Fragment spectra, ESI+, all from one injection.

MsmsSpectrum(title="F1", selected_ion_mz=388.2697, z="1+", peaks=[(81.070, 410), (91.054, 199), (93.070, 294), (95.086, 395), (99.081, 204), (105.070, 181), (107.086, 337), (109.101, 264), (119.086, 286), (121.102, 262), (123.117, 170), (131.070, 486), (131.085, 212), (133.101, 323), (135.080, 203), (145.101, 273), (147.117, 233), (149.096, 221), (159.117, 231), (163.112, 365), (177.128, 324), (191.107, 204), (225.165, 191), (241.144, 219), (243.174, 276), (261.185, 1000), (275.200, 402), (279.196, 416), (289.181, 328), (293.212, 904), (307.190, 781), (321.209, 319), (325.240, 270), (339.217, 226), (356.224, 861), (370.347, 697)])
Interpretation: Likely formula C20H34O6 ([M+NH4]+, ion C20H38NO6+). tR 10.2 min.
Peaks:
339.217 = C19H31O5+ (loss of CH7NO)
307.190 = C18H27O4+ (loss of C2H11NO2)
293.212 = C18H29O3+ (loss of C2H9NO3)
279.196 = C17H27O3+ (loss of C3H11NO3)
275.200 = C18H27O2+ (loss of C2H11NO4)
261.185 = C17H25O2+ (loss of C3H13NO4)
243.174 = C17H23O+ (loss of C3H15NO5)
241.144 = C13H21O4+ (loss of C7H17NO2)
191.107 = C12H15O2+ (loss of C8H23NO4)
177.128 = C12H17O+
163.112 = C11H15O+
159.117 = C12H15+
149.096 = C10H13O+
147.117 = C11H15+
145.101 = C11H13+
135.080 = C9H11O+
133.101 = C10H13+
131.085 = C10H11+
131.070 = C6H11O3+
123.117 = C9H15+
121.102 = C9H13+
119.086 = C9H11+
109.101 = C8H13+
107.086 = C8H11+
105.070 = C8H9+
99.081 = C6H11O+
95.086 = C7H11+
93.070 = C7H9+
91.054 = C7H7+
81.070 = C6H9+

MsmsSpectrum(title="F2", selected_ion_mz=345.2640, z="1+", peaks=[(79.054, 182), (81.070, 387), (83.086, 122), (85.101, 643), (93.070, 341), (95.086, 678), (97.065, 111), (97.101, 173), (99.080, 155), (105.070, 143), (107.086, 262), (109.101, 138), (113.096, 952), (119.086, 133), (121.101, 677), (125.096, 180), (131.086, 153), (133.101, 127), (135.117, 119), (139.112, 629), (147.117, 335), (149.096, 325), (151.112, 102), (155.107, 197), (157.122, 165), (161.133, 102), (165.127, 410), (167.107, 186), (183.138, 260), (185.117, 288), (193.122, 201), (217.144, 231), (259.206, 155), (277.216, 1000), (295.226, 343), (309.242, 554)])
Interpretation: Tentatively the lipid FA 18:1;O3 methyl ester (C19H36O5, [M+H]+). tR 10.1 min.
Peaks:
309.242 = C19H33O3+ (loss of 2 H2O)
295.226 = C18H31O3+ (loss of CH6O2)
277.216 = C18H29O2+ (loss of CH8O3)
259.206 = C18H27O+ (loss of CH10O4)
217.144 = C11H21O4+ (loss of C8H16O)
185.117 = C10H17O3+ (loss of C9H20O2)
183.138 = C11H19O2+ (loss of C8H18O3)
167.107 = C10H15O2+ (loss of C9H22O3)
165.127 = C11H17O+ (loss of C8H20O4)
161.133 = C12H17+ (loss of C7H20O5)
157.122 = C9H17O2+ (loss of C10H20O3)
155.107 = C9H15O2+ (loss of C10H22O3)
151.112 = C10H15O+ (loss of C9H22O4)
149.096 = C10H13O+ (loss of C9H24O4)
147.117 = C11H15+ (loss of C8H22O5)
139.112 = C9H15O+
135.117 = C10H15+
133.101 = C10H13+
131.086 = C10H11+
125.096 = C8H13O+
121.101 = C9H13+
119.086 = C9H11+
113.096 = C7H13O+
109.101 = C8H13+
107.086 = C8H11+
105.070 = C8H9+
99.080 = C6H11O+
97.101 = C7H13+
97.065 = C6H9O+
95.086 = C7H11+
93.070 = C7H9+
85.101 = C6H13+
83.086 = C6H11+
81.070 = C6H9+
79.054 = C6H7+

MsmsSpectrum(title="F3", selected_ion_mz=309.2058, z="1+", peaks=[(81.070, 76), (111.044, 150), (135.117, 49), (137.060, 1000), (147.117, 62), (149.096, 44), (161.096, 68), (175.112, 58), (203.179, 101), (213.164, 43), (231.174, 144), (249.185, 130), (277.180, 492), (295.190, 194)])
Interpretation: Likely formula C18H28O4 ([M+H]+, ion C18H29O4+). tR 10.0 min.
Peaks:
295.190 = C17H27O4+ (loss of CH2)
277.180 = C17H25O3+ (loss of CH4O)
249.185 = C16H25O2+ (loss of C2H4O2)
231.174 = C16H23O+ (loss of C2H6O3)
213.164 = C16H21+ (loss of C2H8O4)
203.179 = C15H23+ (loss of C3H6O4)
175.112 = C12H15O+ (loss of C6H14O3)
161.096 = C11H13O+ (loss of C7H16O3)
149.096 = C10H13O+ (loss of C8H16O3)
147.117 = C11H15+ (loss of C7H14O4)
137.060 = C8H9O2+ (loss of C10H20O2)
135.117 = C10H15+ (loss of C8H14O4)
111.044 = C6H7O2+ (loss of C12H22O2)
81.070 = C6H9+

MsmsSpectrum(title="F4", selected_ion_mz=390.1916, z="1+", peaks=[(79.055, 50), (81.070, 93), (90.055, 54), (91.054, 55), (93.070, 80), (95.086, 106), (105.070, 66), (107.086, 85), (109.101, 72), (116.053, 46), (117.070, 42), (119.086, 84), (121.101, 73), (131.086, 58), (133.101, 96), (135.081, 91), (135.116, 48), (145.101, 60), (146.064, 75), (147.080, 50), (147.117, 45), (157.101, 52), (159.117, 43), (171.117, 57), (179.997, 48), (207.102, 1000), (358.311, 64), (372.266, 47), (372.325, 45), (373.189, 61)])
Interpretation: Likely formula C21H24O6 ([M+NH4]+, ion C21H28NO6+). tR 10.0 min.
Peaks:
207.102 = C12H15O3+ (loss of C9H13NO3)
171.117 = C13H15+
159.117 = C12H15+
157.101 = C12H13+
147.117 = C11H15+
147.080 = C10H11O+
145.101 = C11H13+
135.116 = C10H15+
135.081 = C9H11O+
133.101 = C10H13+
131.086 = C10H11+
121.101 = C9H13+
119.086 = C9H11+
117.070 = C9H9+
109.101 = C8H13+
107.086 = C8H11+
105.070 = C8H9+
95.086 = C7H11+
93.070 = C7H9+
91.054 = C7H7+
81.070 = C6H9+
79.055 = C6H7+

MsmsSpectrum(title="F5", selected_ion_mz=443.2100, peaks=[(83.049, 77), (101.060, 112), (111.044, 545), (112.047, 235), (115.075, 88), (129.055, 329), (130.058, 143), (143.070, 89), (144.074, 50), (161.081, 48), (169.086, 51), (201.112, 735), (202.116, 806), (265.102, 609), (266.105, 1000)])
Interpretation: Fragments with one fitting formula: 169.086 C9H13O3+, 143.070 C7H11O3+, 129.055 C6H9O3+, 115.075 C6H11O2+, 111.044 C6H7O2+, 101.060 C5H9O2+, 83.049 C5H7O+. Formula: undetermined. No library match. tR 10.0 min.

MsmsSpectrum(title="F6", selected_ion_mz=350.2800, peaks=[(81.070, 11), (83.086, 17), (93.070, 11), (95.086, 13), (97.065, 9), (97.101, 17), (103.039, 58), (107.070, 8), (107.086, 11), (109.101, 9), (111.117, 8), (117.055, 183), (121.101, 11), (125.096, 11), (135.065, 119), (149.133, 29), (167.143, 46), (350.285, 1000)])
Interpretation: Fragments with one fitting formula: 167.143 C11H19O+, 149.133 C11H17+, 135.065 C5H11O4+, 125.096 C8H13O+, 121.101 C9H13+, 117.055 C5H9O3+, 107.086 C8H11+, 103.039 C4H7O3+, 97.101 C7H13+, 95.086 C7H11+, 93.070 C7H9+, 83.086 C6H11+, 81.070 C6H9+. Formula: undetermined. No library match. tR 10.2 min.

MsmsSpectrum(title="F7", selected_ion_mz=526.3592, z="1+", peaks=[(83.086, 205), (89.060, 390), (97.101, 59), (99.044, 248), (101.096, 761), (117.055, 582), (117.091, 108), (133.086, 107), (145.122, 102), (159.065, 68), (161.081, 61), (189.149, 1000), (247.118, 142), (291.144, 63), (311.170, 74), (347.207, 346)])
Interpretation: Tentatively bis[2-[2-(2-butoxyethoxy)ethoxy]ethyl] pentanedioate, CCCCOCCOCCOCCOC(=O)CCCC(=O)OCCOCCOCCOCCCC or a related isomer (C25H48O10, [M+NH4]+). tR 10.1 min.
Structure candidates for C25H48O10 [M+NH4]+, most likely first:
bis[2-[2-(2-butoxyethoxy)ethoxy]ethyl] pentanedioate, CCCCOCCOCCOCCOC(=O)CCCC(=O)OCCOCCOCCOCCCC: 18%
not listed: 82%
Peaks:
311.170 = C13H27O8+
247.118 = C11H19O6+
189.149 = C10H21O3+
161.081 = C7H13O4+
159.065 = C7H11O4+
145.122 = C8H17O2+
133.086 = C6H13O3+
117.091 = C6H13O2+
117.055 = C5H9O3+
101.096 = C6H13O+
99.044 = C5H7O2+
97.101 = C7H13+
89.060 = C4H9O2+
83.086 = C6H11+

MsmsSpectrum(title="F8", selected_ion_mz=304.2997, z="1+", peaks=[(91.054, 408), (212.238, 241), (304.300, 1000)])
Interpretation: Benzododecinium, CCCCCCCCCCCC[N+](C)(C)Cc1ccccc1 or a close isomer (C21H38N, [M]+). Class: Benzene and substituted derivatives. tR 10.0 min.
Structure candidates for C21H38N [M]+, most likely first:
Benzododecinium, CCCCCCCCCCCC[N+](C)(C)Cc1ccccc1: 97%
not listed: 3%
Peaks:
304.300 = C21H38N+ precursor
212.238 = C14H30N+ (loss of C7H8)
91.054 = C7H7+

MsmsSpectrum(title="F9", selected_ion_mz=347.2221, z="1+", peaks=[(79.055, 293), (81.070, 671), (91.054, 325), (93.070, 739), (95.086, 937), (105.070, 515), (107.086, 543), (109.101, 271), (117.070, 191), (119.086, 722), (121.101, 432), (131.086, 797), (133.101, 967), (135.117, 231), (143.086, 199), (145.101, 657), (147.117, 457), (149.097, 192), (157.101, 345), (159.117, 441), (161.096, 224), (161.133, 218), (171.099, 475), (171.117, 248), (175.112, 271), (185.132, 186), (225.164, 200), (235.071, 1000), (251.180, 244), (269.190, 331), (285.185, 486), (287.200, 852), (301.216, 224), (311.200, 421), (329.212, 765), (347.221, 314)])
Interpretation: Composition C21H31O4+; not identified further. tR 10.1 min.
Peaks:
347.221 = C21H31O4+ precursor
329.212 = C21H29O3+ (loss of H2O)
311.200 = C21H27O2+ (loss of 2 H2O)
301.216 = C20H29O2+ (loss of CH2O2)
287.200 = C19H27O2+ (loss of C2H4O2)
285.185 = C19H25O2+ (loss of C2H6O2)
269.190 = C19H25O+ (loss of C2H6O3)
251.180 = C19H23+ (loss of C2H8O4)
225.164 = C17H21+ (loss of C4H10O4)
185.132 = C14H17+ (loss of C7H14O4)
175.112 = C12H15O+ (loss of C9H16O3)
171.117 = C13H15+ (loss of C8H16O4)
161.133 = C12H17+ (loss of C9H14O4)
161.096 = C11H13O+ (loss of C10H18O3)
159.117 = C12H15+ (loss of C9H16O4)
157.101 = C12H13+ (loss of C9H18O4)
149.097 = C10H13O+ (loss of C11H18O3)
147.117 = C11H15+
145.101 = C11H13+
143.086 = C11H11+
135.117 = C10H15+
133.101 = C10H13+
131.086 = C10H11+
121.101 = C9H13+
119.086 = C9H11+
117.070 = C9H9+
109.101 = C8H13+
107.086 = C8H11+
105.070 = C8H9+
95.086 = C7H11+
93.070 = C7H9+
91.054 = C7H7+
81.070 = C6H9+
79.055 = C6H7+

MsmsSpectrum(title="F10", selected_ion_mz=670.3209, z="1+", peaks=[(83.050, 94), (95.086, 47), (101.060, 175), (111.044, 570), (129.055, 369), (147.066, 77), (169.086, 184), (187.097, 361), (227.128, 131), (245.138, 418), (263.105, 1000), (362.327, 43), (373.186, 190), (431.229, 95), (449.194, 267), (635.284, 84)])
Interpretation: Fragments with one fitting formula: 169.086 C9H13O3+, 147.066 C6H11O4+, 129.055 C6H9O3+, 111.044 C6H7O2+, 101.060 C5H9O2+, 83.050 C5H7O+. Tentative formulas, best first: C34H49NNaO11+ (score 0.29, explains 98%). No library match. tR 10.1 min.

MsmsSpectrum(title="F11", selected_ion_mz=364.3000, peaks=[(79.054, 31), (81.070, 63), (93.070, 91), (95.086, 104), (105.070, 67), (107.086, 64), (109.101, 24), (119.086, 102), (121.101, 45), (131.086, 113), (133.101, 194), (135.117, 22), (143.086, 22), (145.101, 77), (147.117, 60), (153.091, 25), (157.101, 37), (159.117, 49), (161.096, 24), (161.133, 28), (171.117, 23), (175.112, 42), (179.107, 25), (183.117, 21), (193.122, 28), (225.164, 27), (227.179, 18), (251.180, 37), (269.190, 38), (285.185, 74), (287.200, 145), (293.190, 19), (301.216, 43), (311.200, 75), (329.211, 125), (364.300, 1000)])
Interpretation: Fragments with one fitting formula: 171.117 C13H15+, 161.133 C12H17+, 159.117 C12H15+, 157.101 C12H13+, 147.117 C11H15+, 145.101 C11H13+, 143.086 C11H11+, 135.117 C10H15+, 133.101 C10H13+, 131.086 C10H11+, 121.101 C9H13+, 119.086 C9H11+, 109.101 C8H13+, 107.086 C8H11+, 105.070 C8H9+, 95.086 C7H11+, 93.070 C7H9+, 81.070 C6H9+, 79.054 C6H7+. Formula: undetermined. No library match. tR 10.1 min.

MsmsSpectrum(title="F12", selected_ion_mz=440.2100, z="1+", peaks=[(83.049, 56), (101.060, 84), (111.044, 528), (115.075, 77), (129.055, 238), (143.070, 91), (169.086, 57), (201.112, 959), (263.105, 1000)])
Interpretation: Fragments with one fitting formula: 169.086 C9H13O3+, 143.070 C7H11O3+, 129.055 C6H9O3+, 115.075 C6H11O2+, 111.044 C6H7O2+, 101.060 C5H9O2+, 83.049 C5H7O+. Formula: undetermined. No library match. tR 10.0 min.

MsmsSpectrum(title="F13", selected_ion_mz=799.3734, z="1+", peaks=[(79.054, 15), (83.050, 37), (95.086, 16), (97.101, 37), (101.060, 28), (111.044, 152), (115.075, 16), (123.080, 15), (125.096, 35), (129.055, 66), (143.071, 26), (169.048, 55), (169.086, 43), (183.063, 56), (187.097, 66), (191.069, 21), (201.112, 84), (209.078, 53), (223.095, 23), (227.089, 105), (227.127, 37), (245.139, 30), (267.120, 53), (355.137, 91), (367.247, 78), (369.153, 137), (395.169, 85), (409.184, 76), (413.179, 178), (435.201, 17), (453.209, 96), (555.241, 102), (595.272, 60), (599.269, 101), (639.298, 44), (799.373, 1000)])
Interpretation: Likely formula C37H60O17 ([M+Na]+, ion C37H60NaO17+). tR 10.1 min.
Peaks:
799.373 = C37H60NaO17+ precursor
639.298 = C30H48NaO13+ (loss of C7H12O4)
595.272 = C28H44NaO12+
555.241 = C25H40NaO12+
453.209 = C21H34NaO9+
435.201 = C23H31O8+
413.179 = C18H30NaO9+
409.184 = C19H30NaO8+
395.169 = C18H28NaO8+
369.153 = C16H26NaO8+
367.247 = C19H36NaO5+
355.137 = C15H24NaO8+
267.120 = C12H20NaO5+
245.139 = C12H21O5+
227.089 = C9H16NaO5+
209.078 = C9H14NaO4+
201.112 = C10H17O4+
191.069 = C9H12NaO3+
187.097 = C9H15O4+
183.063 = C7H12NaO4+
169.086 = C9H13O3+
169.048 = C6H10NaO4+
143.071 = C7H11O3+
129.055 = C6H9O3+
125.096 = C8H13O+
123.080 = C8H11O+
115.075 = C6H11O2+
111.044 = C6H7O2+
101.060 = C5H9O2+
97.101 = C7H13+
95.086 = C7H11+
83.050 = C5H7O+
79.054 = C6H7+

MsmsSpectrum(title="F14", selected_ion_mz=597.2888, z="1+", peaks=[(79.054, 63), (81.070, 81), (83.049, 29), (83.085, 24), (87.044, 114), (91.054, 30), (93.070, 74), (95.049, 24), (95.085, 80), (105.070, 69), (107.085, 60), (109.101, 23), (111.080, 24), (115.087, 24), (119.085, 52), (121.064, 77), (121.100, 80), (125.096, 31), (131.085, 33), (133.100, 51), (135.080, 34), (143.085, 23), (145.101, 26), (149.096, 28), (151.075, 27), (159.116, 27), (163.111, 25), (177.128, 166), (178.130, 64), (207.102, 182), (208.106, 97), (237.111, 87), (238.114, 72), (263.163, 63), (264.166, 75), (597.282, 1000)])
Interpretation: Fragments with one fitting formula: 163.111 C11H15O+, 149.096 C10H13O+, 145.101 C11H13+, 131.085 C10H11+, 125.096 C8H13O+, 119.085 C9H11+, 115.087 C5H11N2O+, 111.080 C7H11O+, 107.085 C8H11+, 105.070 C8H9+, 93.070 C7H9+, 87.044 C4H7O2+, 83.085 C6H11+, 83.049 C5H7O+, 81.070 C6H9+, 79.054 C6H7+. Formula: undetermined. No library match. tR 10.2 min.

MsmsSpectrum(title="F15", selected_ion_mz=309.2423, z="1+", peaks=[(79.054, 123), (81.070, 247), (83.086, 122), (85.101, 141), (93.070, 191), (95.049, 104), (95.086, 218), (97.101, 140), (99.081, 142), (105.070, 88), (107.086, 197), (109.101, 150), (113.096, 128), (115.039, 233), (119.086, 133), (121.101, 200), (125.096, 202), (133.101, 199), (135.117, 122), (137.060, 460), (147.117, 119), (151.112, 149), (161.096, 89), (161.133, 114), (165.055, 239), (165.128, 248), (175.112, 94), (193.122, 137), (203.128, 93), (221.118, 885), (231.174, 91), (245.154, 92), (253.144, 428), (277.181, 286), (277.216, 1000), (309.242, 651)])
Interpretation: Composition C19H33O3+; not identified further. A better scan would help confirm this. tR 10.1 min.
Peaks:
309.242 = C19H33O3+ precursor
277.216 = C18H29O2+ (loss of CH4O)
231.174 = C16H23O+ (loss of C3H10O2)
193.122 = C12H17O2+ (loss of C7H16O)
165.128 = C11H17O+ (loss of C8H16O2)
161.133 = C12H17+ (loss of C7H16O3)
161.096 = C11H13O+ (loss of C8H20O2)
151.112 = C10H15O+ (loss of C9H18O2)
147.117 = C11H15+ (loss of C8H18O3)
137.060 = C8H9O2+ (loss of C11H24O)
135.117 = C10H15+ (loss of C9H18O3)
133.101 = C10H13+ (loss of C9H20O3)
125.096 = C8H13O+ (loss of C11H20O2)
121.101 = C9H13+ (loss of C10H20O3)
119.086 = C9H11+ (loss of C10H22O3)
115.039 = C5H7O3+ (loss of C14H26)
113.096 = C7H13O+ (loss of C12H20O2)
109.101 = C8H13+
107.086 = C8H11+
105.070 = C8H9+
99.081 = C6H11O+
97.101 = C7H13+
95.086 = C7H11+
95.049 = C6H7O+
93.070 = C7H9+
85.101 = C6H13+
83.086 = C6H11+
81.070 = C6H9+
79.054 = C6H7+

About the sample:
Source given for the study: environmental samples
MS platform: Q Exactive
Setting: coral reef, Moorea
Extract: solid-phase extraction (PPL)
Material: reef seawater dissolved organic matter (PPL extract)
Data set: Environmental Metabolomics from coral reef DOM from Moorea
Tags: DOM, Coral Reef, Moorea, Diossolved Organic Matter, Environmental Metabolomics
